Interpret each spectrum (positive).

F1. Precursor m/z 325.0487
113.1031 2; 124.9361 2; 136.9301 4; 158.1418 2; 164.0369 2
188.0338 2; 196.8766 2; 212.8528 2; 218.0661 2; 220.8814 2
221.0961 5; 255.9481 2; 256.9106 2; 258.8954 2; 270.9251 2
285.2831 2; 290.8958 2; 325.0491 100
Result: Tentative composition C8H18N2NaO6S2+. This ion alone may not settle the call. tR 0.3 min.

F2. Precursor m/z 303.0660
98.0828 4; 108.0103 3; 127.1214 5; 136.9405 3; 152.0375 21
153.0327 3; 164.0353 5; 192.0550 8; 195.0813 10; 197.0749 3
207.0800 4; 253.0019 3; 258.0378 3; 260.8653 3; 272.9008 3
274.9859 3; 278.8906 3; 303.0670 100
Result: Tentative composition C8H19N2O6S2+. Likely class: Diazinanes. This scan alone may not settle the call. (p = 0.88). tR 0.3 min.

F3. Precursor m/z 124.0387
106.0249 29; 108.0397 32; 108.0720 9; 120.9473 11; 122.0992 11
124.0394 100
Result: Composition C6H6NO2+; not identified further. This scan alone may not settle the call. tR 0.3 min.

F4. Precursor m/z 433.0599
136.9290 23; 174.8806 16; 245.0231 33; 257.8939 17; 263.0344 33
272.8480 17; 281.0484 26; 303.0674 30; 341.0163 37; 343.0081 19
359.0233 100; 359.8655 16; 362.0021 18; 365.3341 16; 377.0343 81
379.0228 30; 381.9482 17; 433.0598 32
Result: Losses from the precursor: 3 H2O to 379.0228. tR 0.3 min.

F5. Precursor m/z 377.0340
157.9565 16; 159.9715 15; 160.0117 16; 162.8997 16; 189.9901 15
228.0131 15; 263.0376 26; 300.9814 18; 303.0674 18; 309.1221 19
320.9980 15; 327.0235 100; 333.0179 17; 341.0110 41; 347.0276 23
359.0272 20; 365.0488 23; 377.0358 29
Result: Losses from the precursor: 2 H2O to 341.0110. Ranked ion formulas (unconfirmed): C10H15N2NaO10P+ (68% of fragment height). tR 0.3 min.

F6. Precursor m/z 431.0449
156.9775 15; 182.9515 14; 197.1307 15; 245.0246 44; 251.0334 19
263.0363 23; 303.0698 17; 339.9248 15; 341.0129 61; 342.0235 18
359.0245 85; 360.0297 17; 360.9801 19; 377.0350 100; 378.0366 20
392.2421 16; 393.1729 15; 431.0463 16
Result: Ranked ion formulas (unconfirmed): C14H16NaO14+ (73% of fragment height). tR 0.4 min.

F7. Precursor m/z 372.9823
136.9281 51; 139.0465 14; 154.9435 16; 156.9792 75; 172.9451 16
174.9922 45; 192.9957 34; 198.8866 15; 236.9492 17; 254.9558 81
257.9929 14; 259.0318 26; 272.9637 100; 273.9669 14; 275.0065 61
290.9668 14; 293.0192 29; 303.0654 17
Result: Ranked ion formulas (unconfirmed): C12H9N2O8S2+ (79% of fragment height). tR 0.4 min.

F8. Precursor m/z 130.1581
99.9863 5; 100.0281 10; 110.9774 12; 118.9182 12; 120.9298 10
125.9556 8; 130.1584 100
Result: Tentative composition C8H20N+. This scan alone may not settle the call. tR 1.6 min.

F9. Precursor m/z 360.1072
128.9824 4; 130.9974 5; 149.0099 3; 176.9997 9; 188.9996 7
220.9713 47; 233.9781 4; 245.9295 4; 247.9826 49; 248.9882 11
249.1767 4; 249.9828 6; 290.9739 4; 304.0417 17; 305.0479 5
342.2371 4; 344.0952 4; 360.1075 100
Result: Losses from the precursor: C4H8 to 304.0417. Assigned ions: 247.9826 C10H7BrN3+, 220.9713 C9H6BrN2+. Tentative composition C18H23BrN3+. (p = 0.51). tR 6.2 min.

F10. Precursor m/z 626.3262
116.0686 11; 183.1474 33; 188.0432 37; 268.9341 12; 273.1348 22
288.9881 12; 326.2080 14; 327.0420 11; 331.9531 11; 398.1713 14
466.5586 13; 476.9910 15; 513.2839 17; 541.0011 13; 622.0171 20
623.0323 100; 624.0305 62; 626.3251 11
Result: Tentative composition C31H44N7O7+. This scan alone may not settle the call. Some main peaks are unassigned, so the spectrum may be mixed. tR 6.6 min.

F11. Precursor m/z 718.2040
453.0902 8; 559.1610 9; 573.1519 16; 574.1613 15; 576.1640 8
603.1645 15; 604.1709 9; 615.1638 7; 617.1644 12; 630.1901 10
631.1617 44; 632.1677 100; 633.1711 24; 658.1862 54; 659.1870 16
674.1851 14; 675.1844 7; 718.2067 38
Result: Ranked ion formulas (unconfirmed): C33H36NO17+ (97% of fragment height). tR 8.3 min.

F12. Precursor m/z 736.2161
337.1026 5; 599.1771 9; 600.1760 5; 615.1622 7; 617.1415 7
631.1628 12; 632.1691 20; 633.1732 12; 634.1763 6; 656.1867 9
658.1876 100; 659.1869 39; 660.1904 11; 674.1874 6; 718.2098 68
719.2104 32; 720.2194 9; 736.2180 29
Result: Ranked ion formulas (unconfirmed): C26H42NO23+ (100% of fragment height). tR 8.4 min.

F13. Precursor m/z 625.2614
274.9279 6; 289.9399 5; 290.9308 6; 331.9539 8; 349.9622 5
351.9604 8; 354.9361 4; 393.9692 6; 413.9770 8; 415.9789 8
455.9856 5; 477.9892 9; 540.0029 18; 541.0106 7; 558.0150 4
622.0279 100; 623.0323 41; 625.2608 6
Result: Tentative composition C36H37N2O8+. Some main peaks are unassigned, so the spectrum may be mixed. tR 8.6 min.

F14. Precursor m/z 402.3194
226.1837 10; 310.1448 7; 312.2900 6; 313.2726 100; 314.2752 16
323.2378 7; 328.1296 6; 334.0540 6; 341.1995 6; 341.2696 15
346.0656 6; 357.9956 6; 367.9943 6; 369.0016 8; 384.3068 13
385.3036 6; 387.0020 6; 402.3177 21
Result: Losses from the precursor: H2O to 384.3068. Ranked ion formulas (unconfirmed): C22H44NO5+ (32% of fragment height). tR 9.3 min.

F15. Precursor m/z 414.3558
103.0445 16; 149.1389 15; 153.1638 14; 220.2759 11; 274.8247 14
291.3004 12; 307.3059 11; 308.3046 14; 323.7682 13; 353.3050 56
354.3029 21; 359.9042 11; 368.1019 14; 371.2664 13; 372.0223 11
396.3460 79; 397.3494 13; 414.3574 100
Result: Losses from the precursor: H2O to 396.3460. Ranked ion formulas (unconfirmed): C24H48NO4+ (39% of fragment height). The first would be C24H47NO4 as [M+H]+. Under C24H48NO4+: main product ions: 396.3460 C24H46NO3+, 354.3029 C21H40NO3+, 353.3050 C22H41O3+, 153.1638 C11H21+. tR 10.2 min.

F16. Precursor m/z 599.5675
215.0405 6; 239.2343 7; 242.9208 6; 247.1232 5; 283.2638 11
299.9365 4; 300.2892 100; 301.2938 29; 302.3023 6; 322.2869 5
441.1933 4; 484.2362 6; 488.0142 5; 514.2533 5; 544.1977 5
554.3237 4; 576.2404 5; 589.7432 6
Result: Tentative composition C36H75N2O4+. This scan alone may not settle the call. (p = 0.76). tR 10.7 min.

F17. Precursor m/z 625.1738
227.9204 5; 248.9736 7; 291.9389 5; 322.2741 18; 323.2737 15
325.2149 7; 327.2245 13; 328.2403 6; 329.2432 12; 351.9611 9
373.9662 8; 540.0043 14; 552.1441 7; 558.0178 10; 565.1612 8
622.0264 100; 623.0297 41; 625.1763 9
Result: Tentative composition C28H33O16+. This scan alone may not settle the call. Some main peaks are unassigned, so the spectrum may be mixed. tR 10.8 min.

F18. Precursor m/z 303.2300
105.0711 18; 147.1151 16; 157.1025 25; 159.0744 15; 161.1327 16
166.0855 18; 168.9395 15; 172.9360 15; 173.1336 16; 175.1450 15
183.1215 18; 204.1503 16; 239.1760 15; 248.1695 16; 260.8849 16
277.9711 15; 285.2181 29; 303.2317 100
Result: Losses from the precursor: H2O to 285.2181. Composition C20H31O2+; not identified further. This scan alone may not settle the call. tR 11.1 min.

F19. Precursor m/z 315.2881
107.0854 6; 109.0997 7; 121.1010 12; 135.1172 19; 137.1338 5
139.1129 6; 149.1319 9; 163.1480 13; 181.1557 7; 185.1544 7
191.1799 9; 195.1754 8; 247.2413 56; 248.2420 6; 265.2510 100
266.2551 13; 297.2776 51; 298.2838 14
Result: Losses from the precursor: H2O to 297.2776. Peaks explained: 297.2776 C19H37O2+, 265.2510 C18H33O+, 247.2413 C18H31+. Tentatively methyl 11-hydroxyoctadecanoate, CCCCCCCC(O)CCCCCCCCCC(=O)OC or a related isomer (C19H38O3, [M+H]+). Likely class: Fatty Acyls. (p = 0.52). tR 11.9 min.
Possible structures for C19H38O3 [M+H]+ (probability): methyl 10-hydroxyoctadecanoate, CCCCCCCCC(O)CCCCCCCCC(=O)OC: 0.15; methyl 11-hydroxyoctadecanoate, CCCCCCCC(O)CCCCCCCCCC(=O)OC: 0.11; Methyl 12-hydroxyoctadecanoate, CCCCCCC(O)CCCCCCCCCCC(=O)OC: 0.09; methyl 13-hydroxyoctadecanoate, CCCCCC(O)CCCCCCCCCCCC(=O)OC: 0.09; methyl (9R)-9-hydroxyoctadecanoate, CCCCCCCCCC(O)CCCCCCCC(=O)OC: 0.09; none of these: 0.47

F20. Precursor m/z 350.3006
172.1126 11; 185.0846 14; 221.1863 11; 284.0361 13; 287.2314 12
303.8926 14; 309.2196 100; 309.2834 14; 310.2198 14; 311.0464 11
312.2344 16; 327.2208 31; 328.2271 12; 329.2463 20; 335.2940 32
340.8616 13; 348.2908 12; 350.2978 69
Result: Composition C20H41NNaO2+; not identified further. This ion alone may not settle the call. Some main peaks are unassigned, so the spectrum may be mixed. tR 12.2 min.

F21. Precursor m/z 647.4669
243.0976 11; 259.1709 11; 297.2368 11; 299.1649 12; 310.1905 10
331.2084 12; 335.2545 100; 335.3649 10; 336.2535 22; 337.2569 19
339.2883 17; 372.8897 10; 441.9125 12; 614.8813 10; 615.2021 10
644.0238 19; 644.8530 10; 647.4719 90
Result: Ranked ion formulas (unconfirmed): C35H68O8P+ (69% of fragment height). tR 12.2 min.

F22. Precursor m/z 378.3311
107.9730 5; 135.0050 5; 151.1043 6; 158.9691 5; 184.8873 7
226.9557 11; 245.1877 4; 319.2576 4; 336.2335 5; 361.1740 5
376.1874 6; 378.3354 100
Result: Losses from the precursor: C3H9N to 319.2576. Composition C22H45NNaO2+; not identified further. This ion alone may not settle the call. tR 12.8 min.

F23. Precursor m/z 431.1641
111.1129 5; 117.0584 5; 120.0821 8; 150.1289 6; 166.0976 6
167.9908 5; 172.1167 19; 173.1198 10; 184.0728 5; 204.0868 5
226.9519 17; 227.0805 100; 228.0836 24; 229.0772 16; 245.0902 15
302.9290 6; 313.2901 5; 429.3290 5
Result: Small ions: 150.1289 C10H16N+. Ranked ion formulas (unconfirmed): C22H27N2O5S+ (79% of fragment height). tR 12.9 min.

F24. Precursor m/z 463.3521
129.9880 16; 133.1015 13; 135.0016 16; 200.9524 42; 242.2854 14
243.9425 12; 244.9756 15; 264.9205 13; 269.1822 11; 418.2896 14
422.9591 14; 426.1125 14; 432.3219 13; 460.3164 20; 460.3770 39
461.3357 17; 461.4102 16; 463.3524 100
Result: Losses from the precursor: C2H7N to 418.2896. tR 13.4 min.

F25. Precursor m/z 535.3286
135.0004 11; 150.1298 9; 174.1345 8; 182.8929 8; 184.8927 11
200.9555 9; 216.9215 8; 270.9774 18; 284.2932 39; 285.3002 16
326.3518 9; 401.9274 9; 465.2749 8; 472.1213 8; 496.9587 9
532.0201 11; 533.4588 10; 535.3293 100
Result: Unknown. tR 13.5 min.

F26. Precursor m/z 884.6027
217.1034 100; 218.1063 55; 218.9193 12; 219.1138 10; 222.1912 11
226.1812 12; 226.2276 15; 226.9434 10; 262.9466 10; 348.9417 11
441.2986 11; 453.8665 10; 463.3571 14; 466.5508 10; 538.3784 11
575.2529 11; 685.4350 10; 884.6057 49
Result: Tentative composition C46H87NNaO13+. This ion alone may not settle the call. (p = 0.54). tR 13.7 min.

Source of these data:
Source given for the study: mixed oral bacterial isolates
Mass spectrometer: maXis
Material: biofilm extract
Project: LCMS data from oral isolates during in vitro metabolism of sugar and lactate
Tags: oral bacteria
Repository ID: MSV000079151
